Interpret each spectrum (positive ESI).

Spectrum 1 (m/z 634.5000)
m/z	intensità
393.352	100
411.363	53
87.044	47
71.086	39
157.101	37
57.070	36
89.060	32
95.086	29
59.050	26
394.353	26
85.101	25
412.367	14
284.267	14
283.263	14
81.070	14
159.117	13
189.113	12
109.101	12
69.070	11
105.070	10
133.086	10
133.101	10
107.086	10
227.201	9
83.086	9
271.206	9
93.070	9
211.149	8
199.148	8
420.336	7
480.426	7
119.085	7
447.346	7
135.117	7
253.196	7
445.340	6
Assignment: Best ion formula, uncertain: C38H68NO6+. Confidence 0.63. Retention time: 377 s.
Assigned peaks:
57.070: C4H9+
59.050: C3H7O+
69.070: C5H9+
71.086: C5H11+
81.070: C6H9+
83.086: C6H11+
85.101: C6H13+
87.044: C4H7O2+
93.070: C7H9+
95.086: C7H11+
105.070: C8H9+
107.086: C8H11+
109.101: C8H13+
119.085: C9H11+
133.101: C10H13+
135.117: C10H15+
157.101: C12H13+
159.117: C12H15+
189.113: C9H17O4+
199.148: C15H19+
211.149: C16H19+
227.201: C14H27O2+
253.196: C19H25+
271.206: C19H27O+
283.263: C18H35O2+
411.363: C29H47O+
447.346: C28H47O4+

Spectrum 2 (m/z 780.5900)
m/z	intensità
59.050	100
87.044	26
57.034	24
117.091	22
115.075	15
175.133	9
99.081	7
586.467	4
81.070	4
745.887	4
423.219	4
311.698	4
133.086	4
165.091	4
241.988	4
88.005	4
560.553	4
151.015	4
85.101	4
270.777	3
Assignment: Best ion formula, uncertain: C45H83NO7P+. Confidence 0.81. Retention time: 386 s.
Assigned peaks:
57.034: C3H5O+
59.050: C3H7O+
81.070: C6H9+
87.044: C4H7O2+
99.081: C6H11O+
115.075: C6H11O2+
117.091: C6H13O2+
175.133: C9H19O3+

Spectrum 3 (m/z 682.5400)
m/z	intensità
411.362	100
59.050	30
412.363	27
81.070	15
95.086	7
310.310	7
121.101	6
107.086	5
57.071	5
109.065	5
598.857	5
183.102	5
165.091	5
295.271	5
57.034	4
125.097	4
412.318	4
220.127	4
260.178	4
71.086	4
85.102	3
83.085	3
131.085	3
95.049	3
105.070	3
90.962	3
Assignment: C43H72NO5+; most likely C43H68O5 as [M+NH4]+. No structure assigned. A better scan would help confirm this. Confidence 0.82. Retention time: 383 s.
Assigned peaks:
57.034: C3H5O+
57.071: C4H9+
59.050: C3H7O+
81.070: C6H9+
95.086: C7H11+
107.086: C8H11+
109.065: C7H9O+
121.101: C9H13+
125.097: C8H13O+
165.091: C10H13O2+
183.102: C10H15O3+
310.310: C20H40NO+
411.362: C29H47O+

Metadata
Species: Homo sapiens
Acquired on: Q Exactive
Sample metadata: time: day 1; extract: ethanol-water (9:1); method: C18 reverse phase, positive ESI, Q Exactive; material: oral cavity swab
